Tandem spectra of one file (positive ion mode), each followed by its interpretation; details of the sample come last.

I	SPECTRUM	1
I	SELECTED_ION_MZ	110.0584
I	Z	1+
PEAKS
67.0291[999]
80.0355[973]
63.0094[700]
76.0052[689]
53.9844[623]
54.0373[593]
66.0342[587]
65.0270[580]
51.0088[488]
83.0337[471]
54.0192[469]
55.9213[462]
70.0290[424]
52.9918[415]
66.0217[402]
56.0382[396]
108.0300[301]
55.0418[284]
Ion formula probably C6H8NO+. This scan alone may not settle the call. Much of the strong signal is not assigned to this ion. Retention time: 0.4 min.

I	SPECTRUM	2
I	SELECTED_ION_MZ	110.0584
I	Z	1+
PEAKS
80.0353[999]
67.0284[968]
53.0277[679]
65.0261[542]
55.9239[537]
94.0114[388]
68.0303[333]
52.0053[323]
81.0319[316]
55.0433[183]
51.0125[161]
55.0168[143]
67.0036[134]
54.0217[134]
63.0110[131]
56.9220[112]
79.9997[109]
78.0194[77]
Ion formula C6H8NO+; adduct and structure open. This scan alone may not settle the call. Much of the strong signal is not assigned to this ion. Retention time: 0.4 min.

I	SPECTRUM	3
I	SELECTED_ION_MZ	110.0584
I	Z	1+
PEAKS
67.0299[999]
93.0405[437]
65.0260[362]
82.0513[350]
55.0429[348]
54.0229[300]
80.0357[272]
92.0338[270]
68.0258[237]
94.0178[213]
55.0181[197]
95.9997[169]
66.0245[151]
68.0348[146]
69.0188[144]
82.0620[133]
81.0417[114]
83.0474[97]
Ion formula C6H8NO+; adduct and structure open. This scan alone may not settle the call. Retention time: 0.4 min.

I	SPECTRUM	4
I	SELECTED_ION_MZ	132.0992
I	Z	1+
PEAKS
58.0659[999] [C3H8N+ (C3H6O2 lost)]
65.0381[182] [C5H5+ (CH9NO2 lost)]
59.0743[178]
51.0234[137] [C4H3+ (C2H11NO2 lost)]
53.0373[111] [C4H5+ (C2H9NO2 lost)]
77.0374[103]
66.0489[78]
74.9234[41]
72.9348[32]
C6H14NO2+; most likely C6H13NO2 as [M+H]+. No structure assigned. Confidence 0.88. Retention time: 0.3 min.
Ranked candidates for C6H13NO2 [M+H]+: 10% Alanine betaine, CC(C(=O)[O-])[N+](C)(C)C | 90% not listed

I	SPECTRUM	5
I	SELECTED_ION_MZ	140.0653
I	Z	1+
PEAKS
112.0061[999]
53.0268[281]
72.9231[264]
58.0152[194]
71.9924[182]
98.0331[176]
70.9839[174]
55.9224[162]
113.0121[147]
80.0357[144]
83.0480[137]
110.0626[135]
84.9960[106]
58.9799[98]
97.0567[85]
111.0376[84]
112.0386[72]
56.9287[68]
No confident match or formula. Retention time: 0.6 min.

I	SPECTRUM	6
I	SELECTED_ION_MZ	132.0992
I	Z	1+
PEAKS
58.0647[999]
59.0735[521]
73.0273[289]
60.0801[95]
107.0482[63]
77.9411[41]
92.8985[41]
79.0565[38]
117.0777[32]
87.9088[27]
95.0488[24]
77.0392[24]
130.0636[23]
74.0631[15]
Low-mass fragments fit 73.0273 C3H5O2+, 60.0801 C3H10N+, 58.0647 C3H8N+. Retention time: 0.1 min.

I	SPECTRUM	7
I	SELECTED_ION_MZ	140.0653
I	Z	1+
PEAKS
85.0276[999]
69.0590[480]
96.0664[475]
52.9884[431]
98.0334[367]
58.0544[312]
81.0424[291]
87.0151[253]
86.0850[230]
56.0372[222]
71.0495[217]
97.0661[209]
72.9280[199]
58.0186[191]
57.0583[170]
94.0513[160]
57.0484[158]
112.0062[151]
No confident match or formula. Retention time: 0.7 min.

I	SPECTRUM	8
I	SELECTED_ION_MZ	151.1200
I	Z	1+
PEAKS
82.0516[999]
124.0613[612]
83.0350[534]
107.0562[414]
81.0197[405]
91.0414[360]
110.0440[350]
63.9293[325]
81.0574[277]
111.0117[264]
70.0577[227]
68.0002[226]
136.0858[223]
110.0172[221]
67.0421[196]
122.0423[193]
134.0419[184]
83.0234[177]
No annotation. Retention time: 0.6 min.

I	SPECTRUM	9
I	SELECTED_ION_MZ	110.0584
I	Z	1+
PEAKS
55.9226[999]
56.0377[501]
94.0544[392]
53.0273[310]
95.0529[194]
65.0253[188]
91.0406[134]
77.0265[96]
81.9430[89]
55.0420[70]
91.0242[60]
Ion formula probably C6H8NO+. This scan alone may not settle the call. Much of the strong signal is not assigned to this ion. Retention time: 0.5 min.

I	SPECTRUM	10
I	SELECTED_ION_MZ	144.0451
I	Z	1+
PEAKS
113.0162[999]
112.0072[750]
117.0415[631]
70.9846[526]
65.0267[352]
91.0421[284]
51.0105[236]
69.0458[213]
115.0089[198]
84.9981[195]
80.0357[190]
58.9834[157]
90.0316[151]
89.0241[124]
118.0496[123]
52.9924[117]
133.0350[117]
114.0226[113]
Low-mass fragments fit 69.0458 C3H5N2+. Retention time: 0.6 min.

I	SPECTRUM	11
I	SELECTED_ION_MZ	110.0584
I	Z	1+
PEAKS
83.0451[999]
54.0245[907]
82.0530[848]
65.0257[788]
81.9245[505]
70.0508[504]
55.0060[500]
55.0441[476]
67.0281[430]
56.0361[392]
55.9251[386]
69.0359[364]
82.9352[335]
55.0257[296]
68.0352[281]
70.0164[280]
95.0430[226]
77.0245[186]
Ion formula C6H8NO+; adduct and structure open. This scan alone may not settle the call. Much of the strong signal is not assigned to this ion. Retention time: 0.5 min.

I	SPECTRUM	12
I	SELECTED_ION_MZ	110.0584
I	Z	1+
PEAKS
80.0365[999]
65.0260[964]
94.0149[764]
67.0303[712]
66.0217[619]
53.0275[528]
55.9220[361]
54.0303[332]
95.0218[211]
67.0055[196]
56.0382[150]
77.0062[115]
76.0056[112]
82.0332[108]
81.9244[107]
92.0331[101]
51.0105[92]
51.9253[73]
Ion formula C6H8NO+; adduct and structure open. This scan alone may not settle the call. Much of the strong signal is not assigned to this ion. Retention time: 0.5 min.

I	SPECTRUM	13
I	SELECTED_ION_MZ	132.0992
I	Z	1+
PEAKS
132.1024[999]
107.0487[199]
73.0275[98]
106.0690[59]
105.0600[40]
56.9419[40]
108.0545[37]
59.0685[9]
Ion formula probably C6H14NO2+. Retention time: 0.3 min.

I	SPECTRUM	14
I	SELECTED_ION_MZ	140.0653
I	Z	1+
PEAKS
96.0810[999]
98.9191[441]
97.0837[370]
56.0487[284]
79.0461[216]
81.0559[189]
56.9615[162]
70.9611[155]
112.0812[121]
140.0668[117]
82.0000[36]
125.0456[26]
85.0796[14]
No confident match or formula. Retention time: 0.3 min.

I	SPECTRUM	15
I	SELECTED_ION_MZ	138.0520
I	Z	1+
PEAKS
65.0381[999] [C5H5+ (H4NNaO2 lost)]
55.9340[610]
79.0430[542]
51.0230[456] [C4H3+ (CH6NNaO2 lost)]
66.0450[447]
78.0334[364] [C5H4N+ (H5NaO2 lost)]
81.9375[351]
93.0551[272]
92.0482[271] [C4H7NNa+ (CH2O2 lost)]
80.0485[253]
53.0388[186] [C4H5+ (CH4NNaO2 lost)]
76.0192[155]
66.0311[132] [C2H5NNa+ (C3H4O2 lost)]
60.9843[124]
67.0547[117] [C5H7+ (H2NNaO2 lost)]
52.0314[95]
56.0484[72] [C3H6N+ (C2H3NaO2 lost)]
122.9408[43]
Ion formula probably C5H9NNaO2+. This scan alone may not settle the call. Confidence 0.68. Retention time: 0.2 min.

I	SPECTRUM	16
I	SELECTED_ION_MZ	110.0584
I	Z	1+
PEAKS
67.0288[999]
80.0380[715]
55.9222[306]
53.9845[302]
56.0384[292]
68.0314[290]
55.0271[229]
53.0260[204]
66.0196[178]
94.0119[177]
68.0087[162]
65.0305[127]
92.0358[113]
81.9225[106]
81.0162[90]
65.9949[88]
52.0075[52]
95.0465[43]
Ion formula C6H8NO+; adduct and structure open. This scan alone may not settle the call. Much of the strong signal is not assigned to this ion. Retention time: 0.4 min.

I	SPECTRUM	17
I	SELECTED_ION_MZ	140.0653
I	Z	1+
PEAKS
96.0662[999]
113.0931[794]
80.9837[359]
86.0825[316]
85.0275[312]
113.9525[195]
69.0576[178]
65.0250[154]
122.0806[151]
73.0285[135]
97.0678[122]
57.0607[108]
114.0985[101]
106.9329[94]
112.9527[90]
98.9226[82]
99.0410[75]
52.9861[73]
No annotation. Retention time: 0.7 min.

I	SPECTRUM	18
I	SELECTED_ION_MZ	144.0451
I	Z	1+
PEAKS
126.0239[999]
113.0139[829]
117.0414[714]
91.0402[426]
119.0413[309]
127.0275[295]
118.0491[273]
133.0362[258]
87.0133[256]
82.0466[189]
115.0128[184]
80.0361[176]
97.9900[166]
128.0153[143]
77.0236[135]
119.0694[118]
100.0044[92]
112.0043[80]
Unassigned. Retention time: 0.6 min.

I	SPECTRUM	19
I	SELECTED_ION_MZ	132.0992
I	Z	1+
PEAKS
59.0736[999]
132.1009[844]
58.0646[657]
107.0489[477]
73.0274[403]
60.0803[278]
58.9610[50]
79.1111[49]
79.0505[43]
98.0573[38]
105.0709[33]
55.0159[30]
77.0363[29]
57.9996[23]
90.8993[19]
Low-mass fragments fit 73.0274 C3H5O2+, 60.0803 C3H10N+, 58.0646 C3H8N+. Retention time: 0.3 min.

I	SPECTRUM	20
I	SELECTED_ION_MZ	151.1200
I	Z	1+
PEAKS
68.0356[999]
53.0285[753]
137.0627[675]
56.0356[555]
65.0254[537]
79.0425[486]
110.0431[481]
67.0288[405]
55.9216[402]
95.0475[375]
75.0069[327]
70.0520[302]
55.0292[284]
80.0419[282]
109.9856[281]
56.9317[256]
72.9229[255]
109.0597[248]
No confident match or formula. Retention time: 0.6 min.

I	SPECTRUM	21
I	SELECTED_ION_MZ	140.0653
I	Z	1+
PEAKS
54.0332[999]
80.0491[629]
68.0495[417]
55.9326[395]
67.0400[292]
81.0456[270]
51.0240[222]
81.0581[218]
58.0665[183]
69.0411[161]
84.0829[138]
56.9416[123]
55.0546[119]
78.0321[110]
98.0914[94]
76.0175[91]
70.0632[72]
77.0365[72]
No annotation. Retention time: 0.4 min.

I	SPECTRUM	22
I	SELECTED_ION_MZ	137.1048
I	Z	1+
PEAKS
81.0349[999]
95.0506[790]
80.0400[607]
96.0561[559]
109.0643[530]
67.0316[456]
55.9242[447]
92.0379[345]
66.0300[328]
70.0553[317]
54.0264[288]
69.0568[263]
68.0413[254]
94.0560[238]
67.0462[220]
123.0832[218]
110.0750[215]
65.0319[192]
No annotation. Retention time: 0.7 min.

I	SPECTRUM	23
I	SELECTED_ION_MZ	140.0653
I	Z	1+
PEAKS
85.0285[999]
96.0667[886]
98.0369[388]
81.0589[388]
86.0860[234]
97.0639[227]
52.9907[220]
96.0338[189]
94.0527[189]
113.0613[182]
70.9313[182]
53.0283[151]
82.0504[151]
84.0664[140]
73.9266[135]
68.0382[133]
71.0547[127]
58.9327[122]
No confident match or formula. Retention time: 0.7 min.

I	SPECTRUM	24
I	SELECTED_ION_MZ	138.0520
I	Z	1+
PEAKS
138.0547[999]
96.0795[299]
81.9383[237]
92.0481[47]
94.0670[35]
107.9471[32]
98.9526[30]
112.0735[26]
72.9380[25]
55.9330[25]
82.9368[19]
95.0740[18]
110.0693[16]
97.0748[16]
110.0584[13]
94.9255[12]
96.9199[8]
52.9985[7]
Ion formula probably C7H8NO2+. Retention time: 0.2 min.

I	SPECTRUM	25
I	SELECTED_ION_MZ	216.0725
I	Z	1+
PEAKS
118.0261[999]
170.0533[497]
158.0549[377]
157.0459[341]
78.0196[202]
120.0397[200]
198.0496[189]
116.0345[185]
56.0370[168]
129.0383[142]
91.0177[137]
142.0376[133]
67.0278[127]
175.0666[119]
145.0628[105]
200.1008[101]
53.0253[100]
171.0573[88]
Low-mass fragments fit 67.0278 C3H3N2+. Retention time: 0.7 min.

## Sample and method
Organism or sample type: Antarctic bacteria
Instrument: Agilent QTOF
Study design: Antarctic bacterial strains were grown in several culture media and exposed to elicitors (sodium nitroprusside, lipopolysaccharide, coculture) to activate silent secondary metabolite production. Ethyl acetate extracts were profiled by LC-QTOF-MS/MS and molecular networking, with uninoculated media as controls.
Treatment: sodium nitroprusside (SNP)
Dataset: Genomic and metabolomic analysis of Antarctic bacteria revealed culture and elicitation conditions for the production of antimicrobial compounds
